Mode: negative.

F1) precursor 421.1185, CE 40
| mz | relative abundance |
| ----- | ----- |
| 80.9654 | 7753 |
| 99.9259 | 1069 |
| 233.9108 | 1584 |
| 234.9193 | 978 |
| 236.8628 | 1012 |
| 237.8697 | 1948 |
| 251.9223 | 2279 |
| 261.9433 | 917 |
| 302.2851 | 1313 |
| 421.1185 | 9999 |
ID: Tentative formulas, best first: C17H25O10S- 0.12. Retention 843 s.

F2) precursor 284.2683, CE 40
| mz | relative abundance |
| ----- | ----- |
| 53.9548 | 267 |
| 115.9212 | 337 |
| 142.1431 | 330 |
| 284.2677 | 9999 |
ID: Ion formula probably C18H35O2-. The selected precursor is its M+1 isotope peak. Retention 804 s.

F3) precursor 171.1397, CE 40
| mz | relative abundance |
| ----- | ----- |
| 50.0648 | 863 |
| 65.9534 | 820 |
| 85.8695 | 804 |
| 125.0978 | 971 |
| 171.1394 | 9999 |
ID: C10H19O2-; most likely C10H20O2 as [M-H]-. No structure assigned. The spectrum may be mixed. Retention 814 s.

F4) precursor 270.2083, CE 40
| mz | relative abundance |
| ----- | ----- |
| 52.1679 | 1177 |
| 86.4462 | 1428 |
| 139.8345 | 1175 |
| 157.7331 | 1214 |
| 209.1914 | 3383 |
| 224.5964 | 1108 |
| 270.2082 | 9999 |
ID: Composition C15H28NO3-; not identified further. This scan alone may not settle the call. Retention 718 s.

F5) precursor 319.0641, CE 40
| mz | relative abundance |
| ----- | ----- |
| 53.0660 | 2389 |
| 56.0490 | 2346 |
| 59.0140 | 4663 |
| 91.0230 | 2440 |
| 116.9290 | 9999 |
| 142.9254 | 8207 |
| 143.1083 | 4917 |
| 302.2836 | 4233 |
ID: Not annotated. The spectrum may be mixed. Retention 679 s.

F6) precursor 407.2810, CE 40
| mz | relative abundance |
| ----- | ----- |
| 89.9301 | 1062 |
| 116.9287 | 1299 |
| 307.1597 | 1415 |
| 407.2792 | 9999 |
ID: Ion formula probably C24H39O5-. Retention 765 s.

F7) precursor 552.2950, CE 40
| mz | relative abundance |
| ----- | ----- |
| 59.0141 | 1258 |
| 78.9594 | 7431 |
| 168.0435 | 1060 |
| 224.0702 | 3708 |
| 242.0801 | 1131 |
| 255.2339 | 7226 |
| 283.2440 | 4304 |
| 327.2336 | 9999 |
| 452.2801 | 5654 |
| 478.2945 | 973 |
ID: C25H47NO10P-; most likely C25H48NO10P as [M-H]-. No structure assigned. Estimated probability 0.71. Retention 873 s.
Peaks: m/z 59.0141 C2H3O2-; m/z 78.9594 O3P-; m/z 168.0435 C4H11NO4P-; m/z 224.0702 C7H15NO5P-; m/z 242.0801 C7H17NO6P-; m/z 255.2339 C16H31O2-; m/z 283.2440 C21H31-; m/z 327.2336 C22H31O2-; m/z 452.2801 C21H43NO7P- loss of C4H4O3; m/z 478.2945 C23H45NO7P- loss of C2H2O3

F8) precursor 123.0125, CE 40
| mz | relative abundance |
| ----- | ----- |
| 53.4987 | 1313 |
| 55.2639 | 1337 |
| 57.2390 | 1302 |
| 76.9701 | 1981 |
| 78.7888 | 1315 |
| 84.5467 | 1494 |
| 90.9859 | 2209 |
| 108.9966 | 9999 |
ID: Ion formula probably C3H7O3S-. Estimated probability 0.63. Retention 819 s.
Peaks: m/z 76.9701 CHO2S- loss of C2H6O; m/z 90.9859 C2H3O2S- loss of CH4O; m/z 108.9966 C2H5O3S- loss of CH2

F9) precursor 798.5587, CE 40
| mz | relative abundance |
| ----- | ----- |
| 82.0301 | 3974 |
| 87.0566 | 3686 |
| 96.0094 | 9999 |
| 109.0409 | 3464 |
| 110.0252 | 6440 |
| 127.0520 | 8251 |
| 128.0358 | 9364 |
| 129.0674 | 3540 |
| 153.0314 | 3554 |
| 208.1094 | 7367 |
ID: No confident match or formula. The spectrum may be mixed. Retention 735 s.

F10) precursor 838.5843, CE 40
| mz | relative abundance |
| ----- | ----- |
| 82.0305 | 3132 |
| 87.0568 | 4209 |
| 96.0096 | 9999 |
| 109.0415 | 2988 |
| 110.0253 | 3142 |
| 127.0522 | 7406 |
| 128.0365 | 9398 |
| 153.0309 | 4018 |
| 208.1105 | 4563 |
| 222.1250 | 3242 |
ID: Not annotated. The spectrum may be mixed. Retention 734 s.

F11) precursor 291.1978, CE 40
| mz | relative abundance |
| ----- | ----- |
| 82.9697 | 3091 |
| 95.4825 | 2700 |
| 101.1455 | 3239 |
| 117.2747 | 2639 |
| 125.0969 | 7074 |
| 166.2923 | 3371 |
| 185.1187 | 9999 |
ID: Ion formula probably C18H27O3-. This scan alone may not settle the call. Estimated probability 0.69. Retention 803 s.
Peaks: m/z 125.0969 C8H13O- loss of C10H14O2; m/z 185.1187 C10H17O3- loss of C8H10

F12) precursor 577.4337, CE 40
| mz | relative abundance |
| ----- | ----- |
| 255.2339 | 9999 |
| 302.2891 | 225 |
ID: Tentative formulas, best first: C31H61O9- 0.83. Retention 887 s.

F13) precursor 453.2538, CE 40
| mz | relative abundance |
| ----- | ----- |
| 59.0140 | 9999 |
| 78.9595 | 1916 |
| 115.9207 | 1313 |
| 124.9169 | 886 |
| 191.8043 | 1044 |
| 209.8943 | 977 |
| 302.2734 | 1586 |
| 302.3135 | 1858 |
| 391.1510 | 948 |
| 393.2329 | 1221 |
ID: Tentative formulas, best first: C21H43O6P2- 0.09. Mass differences fit C2H4O2 to 393.2329. Retention 866 s.

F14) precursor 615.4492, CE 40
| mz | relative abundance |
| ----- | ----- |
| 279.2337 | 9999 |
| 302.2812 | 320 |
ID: Tentative formulas, best first: C34H63O9- 0.81. Retention 880 s.

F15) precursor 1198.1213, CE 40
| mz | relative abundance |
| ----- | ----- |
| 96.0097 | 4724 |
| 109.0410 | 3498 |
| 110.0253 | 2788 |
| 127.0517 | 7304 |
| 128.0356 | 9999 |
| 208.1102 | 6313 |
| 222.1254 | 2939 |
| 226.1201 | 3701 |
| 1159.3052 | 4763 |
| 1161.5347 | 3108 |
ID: No confident match or formula. The spectrum may be mixed. Retention 736 s.

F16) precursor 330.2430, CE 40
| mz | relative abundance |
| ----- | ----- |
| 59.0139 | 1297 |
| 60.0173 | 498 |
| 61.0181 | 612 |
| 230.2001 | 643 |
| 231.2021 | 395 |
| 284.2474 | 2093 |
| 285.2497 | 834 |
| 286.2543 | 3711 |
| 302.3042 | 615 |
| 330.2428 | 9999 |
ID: Mass differences fit CO2 to 286.2543. Retention 874 s.

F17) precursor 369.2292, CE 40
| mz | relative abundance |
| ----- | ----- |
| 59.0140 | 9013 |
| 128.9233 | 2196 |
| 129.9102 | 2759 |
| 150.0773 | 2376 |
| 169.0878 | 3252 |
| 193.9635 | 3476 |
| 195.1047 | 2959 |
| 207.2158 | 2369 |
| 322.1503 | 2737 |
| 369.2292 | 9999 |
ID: Ion formula probably C20H33O6-. Retention 688 s.

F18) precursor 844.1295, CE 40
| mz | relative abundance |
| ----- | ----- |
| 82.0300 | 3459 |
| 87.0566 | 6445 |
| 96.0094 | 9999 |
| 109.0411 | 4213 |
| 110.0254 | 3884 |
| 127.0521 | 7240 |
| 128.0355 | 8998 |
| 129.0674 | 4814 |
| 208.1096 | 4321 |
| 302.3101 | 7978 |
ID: No confident match or formula. The spectrum may be mixed. Retention 736 s.

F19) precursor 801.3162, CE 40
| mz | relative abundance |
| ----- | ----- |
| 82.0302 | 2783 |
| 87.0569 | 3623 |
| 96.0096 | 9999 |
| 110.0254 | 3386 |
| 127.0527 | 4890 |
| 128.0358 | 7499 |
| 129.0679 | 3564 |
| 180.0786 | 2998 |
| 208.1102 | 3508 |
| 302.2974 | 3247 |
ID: No annotation. Retention 738 s.

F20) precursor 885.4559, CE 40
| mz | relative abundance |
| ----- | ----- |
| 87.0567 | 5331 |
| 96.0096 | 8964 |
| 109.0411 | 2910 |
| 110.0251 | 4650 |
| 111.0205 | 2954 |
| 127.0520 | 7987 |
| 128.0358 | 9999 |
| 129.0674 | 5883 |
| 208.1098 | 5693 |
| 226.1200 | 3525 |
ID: No confident match or formula. The spectrum may be mixed. Retention 734 s.

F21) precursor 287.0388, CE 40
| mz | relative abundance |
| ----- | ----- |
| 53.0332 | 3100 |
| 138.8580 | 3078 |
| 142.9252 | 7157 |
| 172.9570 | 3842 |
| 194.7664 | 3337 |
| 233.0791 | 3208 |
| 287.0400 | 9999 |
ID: Likely inorganic or metal-containing ion. Estimated probability 0.65. Retention 683 s.

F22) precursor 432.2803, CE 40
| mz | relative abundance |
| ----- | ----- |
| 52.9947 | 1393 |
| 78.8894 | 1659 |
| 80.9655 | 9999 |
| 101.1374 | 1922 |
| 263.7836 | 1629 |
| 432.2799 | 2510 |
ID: Tentative formulas, best first: C22H42NO5S- 0.13. Retention 790 s.

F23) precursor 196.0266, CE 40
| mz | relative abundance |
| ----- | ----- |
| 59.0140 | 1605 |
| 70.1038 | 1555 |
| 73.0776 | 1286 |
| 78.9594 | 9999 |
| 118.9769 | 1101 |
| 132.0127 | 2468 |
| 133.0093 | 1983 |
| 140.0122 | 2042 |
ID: Unknown. Retention 868 s.

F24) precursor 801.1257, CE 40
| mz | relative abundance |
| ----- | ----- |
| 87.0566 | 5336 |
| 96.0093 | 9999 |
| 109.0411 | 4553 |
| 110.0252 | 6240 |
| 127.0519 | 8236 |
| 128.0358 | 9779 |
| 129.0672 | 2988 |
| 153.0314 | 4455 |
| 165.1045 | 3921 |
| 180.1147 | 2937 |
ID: No annotation. The spectrum may be mixed. Retention 735 s.

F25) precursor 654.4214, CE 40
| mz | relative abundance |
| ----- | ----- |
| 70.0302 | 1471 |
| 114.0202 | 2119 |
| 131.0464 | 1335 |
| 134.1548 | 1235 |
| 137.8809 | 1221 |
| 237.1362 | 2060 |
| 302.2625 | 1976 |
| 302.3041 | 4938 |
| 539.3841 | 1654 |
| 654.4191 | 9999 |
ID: No annotation. Retention 827 s.

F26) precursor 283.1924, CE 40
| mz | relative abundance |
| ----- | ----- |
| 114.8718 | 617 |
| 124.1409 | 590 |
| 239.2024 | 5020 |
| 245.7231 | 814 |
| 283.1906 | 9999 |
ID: C16H27O4-; most likely C16H28O4 as [M-H]-. No structure assigned. Estimated probability 0.71. The spectrum may be mixed. Retention 766 s.
Peaks: m/z 239.2024 C15H27O2- loss of CO2; m/z 283.1906 C16H27O4- (precursor)

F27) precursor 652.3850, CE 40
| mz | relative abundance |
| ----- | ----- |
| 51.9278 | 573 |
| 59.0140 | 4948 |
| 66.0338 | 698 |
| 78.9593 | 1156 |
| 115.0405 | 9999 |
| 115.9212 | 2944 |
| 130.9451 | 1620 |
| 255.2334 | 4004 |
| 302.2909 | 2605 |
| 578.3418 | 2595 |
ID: Tentative formulas, best first: C31H59NO11P- 0.87. The first would be C31H60NO11P as [M-H]-. If C31H59NO11P-: peaks explained: 255.2334 C16H31O2-, 115.0405 C5H7O3-, 78.9593 O3P-, 59.0140 C2H3O2-. Retention 886 s.

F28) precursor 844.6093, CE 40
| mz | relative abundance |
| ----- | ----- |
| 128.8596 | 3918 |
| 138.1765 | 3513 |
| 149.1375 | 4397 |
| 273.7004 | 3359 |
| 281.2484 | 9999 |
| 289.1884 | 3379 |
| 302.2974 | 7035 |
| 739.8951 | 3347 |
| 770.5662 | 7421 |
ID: Ion formula probably C46H87NO10P-. Retention 847 s.

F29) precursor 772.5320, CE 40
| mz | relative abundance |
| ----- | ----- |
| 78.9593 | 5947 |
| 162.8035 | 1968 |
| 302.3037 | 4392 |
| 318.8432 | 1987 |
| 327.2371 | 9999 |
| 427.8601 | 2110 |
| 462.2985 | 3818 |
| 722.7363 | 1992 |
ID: Ion formula probably C45H75NO7P-. Much of the strong signal is not assigned to this ion. Retention 867 s.

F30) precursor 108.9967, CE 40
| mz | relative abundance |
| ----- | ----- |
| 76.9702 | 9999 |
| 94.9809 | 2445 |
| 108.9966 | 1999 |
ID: C2H5O3S-; most likely C2H6O3S as [M-H]-. No structure assigned. This scan alone may not settle the call. Estimated probability 0.83. Retention 802 s.
Peaks: m/z 76.9702 CHO2S- loss of CH4O; m/z 94.9809 CH3O3S- loss of CH2; m/z 108.9966 C2H5O3S- (precursor)
Possible structures for C2H6O3S [M-H]- (probability): C=S(=O)(O)OC, p=0.24; Methyl methanesulfonate, COS(C)(=O)=O, p=0.06; Ethanesulfonic acid, CCS(=O)(=O)O, p=0.03; not listed, p=0.67

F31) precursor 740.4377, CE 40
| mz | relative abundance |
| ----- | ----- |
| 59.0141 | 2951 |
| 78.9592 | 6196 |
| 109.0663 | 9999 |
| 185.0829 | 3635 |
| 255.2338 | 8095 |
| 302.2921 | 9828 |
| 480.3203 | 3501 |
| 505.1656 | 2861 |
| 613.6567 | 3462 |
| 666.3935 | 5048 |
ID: Unknown. Retention 887 s.

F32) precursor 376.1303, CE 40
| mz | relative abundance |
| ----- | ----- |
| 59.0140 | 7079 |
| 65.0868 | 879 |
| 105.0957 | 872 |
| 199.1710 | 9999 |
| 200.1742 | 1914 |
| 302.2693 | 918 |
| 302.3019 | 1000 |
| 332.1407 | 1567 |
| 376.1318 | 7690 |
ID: Tentative formulas, best first: C12H28NO8P2- 0.09. Mass differences fit CO2 to 332.1407. Retention 818 s.

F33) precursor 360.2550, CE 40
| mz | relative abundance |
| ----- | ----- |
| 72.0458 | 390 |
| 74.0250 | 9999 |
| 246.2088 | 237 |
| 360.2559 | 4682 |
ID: A weak lead: FA 20:4 amide of glycine, C22H35NO3, [M-H]-. Estimated probability 0.65. Retention 863 s.
Peaks: m/z 74.0250 C2H4NO2-; m/z 360.2559 C22H34NO3- (precursor)

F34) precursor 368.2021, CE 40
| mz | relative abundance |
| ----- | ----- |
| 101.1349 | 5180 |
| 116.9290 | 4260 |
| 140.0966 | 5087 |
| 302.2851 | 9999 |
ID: Ion formula probably C18H30N3O3S-. Much of the strong signal is not assigned to this ion. Retention 828 s.

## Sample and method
Organism or sample type: Mus musculus
Mass spectrometer: Thermo Q Exactive HF hybrid Orbitrap
Preparation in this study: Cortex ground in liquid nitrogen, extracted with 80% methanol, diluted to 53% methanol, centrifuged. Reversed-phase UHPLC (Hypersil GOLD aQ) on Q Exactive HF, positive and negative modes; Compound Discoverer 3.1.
Run details: material: anterior cingulate cortex; genotype: FMR1 knockout; treatment: KO
Title: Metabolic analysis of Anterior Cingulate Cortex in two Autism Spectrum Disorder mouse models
